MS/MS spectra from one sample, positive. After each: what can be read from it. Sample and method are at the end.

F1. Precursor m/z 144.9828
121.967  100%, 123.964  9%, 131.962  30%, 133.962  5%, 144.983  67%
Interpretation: Ion formula probably C2H7ClO3P+. A better scan would help confirm this. Much of the strong signal is not assigned to this ion. Observed at 11.7 min.

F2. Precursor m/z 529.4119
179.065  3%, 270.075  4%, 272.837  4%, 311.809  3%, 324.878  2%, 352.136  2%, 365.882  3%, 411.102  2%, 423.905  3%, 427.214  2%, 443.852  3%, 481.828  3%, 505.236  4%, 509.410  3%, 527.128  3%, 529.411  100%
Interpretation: Ion formula probably C28H58NaO7+. This ion alone may not settle the call. Observed at 10.7 min.

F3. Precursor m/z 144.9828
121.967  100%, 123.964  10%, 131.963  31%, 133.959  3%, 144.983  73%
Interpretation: Ion formula probably C5H2N2NaS+. A better scan would help confirm this. Much of the strong signal is not assigned to this ion. Observed at 11.0 min.

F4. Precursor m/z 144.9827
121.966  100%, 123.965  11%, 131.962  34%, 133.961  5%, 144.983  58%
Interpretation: Reads as inorganic or metal-containing ion. A better scan would help confirm this. (p = 0.77). Observed at 13.2 min.

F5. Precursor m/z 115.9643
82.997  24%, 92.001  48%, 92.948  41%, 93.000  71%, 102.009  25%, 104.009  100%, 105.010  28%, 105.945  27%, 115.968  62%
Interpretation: Reads as inorganic or metal-containing ion. A better scan would help confirm this. (p = 0.57). Observed at 11.0 min.

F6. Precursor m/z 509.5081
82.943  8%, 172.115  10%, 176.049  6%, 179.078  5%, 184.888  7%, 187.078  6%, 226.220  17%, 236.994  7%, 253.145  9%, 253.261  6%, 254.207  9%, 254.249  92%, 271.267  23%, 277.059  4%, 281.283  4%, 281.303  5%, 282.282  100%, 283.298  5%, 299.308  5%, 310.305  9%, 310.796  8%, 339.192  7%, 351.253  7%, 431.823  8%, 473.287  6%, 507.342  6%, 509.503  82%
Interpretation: The ion is C32H65N2O2+. A better scan would help confirm this. Observed at 13.3 min.

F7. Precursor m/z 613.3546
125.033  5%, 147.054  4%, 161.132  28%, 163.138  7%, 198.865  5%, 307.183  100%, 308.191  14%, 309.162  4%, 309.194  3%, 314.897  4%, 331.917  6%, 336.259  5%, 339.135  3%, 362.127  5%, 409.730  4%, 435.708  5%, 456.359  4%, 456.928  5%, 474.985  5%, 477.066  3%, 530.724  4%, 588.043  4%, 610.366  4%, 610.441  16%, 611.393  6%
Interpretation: Ion formula probably C40H45N4O2+. A better scan would help confirm this. Observed at 11.3 min.

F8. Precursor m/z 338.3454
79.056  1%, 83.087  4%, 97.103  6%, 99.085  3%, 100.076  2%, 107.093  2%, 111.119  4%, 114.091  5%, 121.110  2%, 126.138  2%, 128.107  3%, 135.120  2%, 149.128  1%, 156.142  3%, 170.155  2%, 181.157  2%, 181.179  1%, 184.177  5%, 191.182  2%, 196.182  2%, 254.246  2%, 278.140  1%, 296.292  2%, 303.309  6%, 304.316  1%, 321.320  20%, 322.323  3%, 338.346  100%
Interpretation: Mass differences fit NH3 to 321.320, H2O + NH3 to 303.309. Observed at 11.4 min.

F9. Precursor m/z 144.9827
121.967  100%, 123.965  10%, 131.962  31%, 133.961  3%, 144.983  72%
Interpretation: Ion formula probably C5H2N2NaS+. A better scan would help confirm this. Much of the strong signal is not assigned to this ion. Observed at 10.4 min.

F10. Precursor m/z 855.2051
209.034  5%, 223.064  11%, 225.044  14%, 241.107  5% C12H17O5+, 267.003  11%, 280.984  6%, 281.056  6% C18H10NaO2+, 282.051  8%, 285.013  5%, 286.008  15%, 300.064  9%, 355.062  10%, 356.072  9%, 357.069  10%, 360.032  7%, 371.106  26%, 372.075  5%, 372.105  32%, 373.102  16%, 423.195  5%, 429.090  14%, 431.083  5%, 446.130  7%, 447.112  20%, 578.111  5%, 727.493  6%, 851.530  6%, 855.208  100% precursor
Interpretation: Ion formula probably C42H40NaO18+. A better scan would help confirm this. (p = 0.74). Observed at 13.4 min.

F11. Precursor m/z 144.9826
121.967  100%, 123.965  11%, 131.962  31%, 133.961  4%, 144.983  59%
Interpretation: Ion formula probably C5H2N2NaS+. A better scan would help confirm this. Much of the strong signal is not assigned to this ion. Observed at 12.4 min.

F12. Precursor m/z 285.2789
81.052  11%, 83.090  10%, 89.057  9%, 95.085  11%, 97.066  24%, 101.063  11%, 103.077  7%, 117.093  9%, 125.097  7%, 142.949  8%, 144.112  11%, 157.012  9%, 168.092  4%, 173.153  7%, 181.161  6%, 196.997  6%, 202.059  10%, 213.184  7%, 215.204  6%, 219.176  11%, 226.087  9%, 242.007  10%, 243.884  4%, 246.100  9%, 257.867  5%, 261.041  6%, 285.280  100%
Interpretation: Ion C18H37O2+, likely [M+H]+ of C18H36O2; structure open. Observed at 11.1 min.

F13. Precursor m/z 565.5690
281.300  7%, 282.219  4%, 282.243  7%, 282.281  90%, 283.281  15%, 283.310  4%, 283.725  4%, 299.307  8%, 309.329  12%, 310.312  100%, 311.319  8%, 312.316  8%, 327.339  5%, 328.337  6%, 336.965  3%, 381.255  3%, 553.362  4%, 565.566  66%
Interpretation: The ion is C36H73N2O2+. A better scan would help confirm this. Observed at 13.1 min.

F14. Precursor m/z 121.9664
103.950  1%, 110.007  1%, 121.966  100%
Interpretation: Reads as inorganic or metal-containing ion. A better scan would help confirm this. (p = 0.70). Observed at 13.2 min.

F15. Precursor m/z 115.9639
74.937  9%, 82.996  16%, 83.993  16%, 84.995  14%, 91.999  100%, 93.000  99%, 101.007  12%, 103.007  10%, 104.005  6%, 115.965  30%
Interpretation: Reads as inorganic or metal-containing ion. A better scan would help confirm this. (p = 0.64). Observed at 10.5 min.

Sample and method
Sample origin: Citrus sinensis
Mass spectrometer: maXis 4G
Extract: ethanol
Material: leaf
Strain: Valencia orange
Title: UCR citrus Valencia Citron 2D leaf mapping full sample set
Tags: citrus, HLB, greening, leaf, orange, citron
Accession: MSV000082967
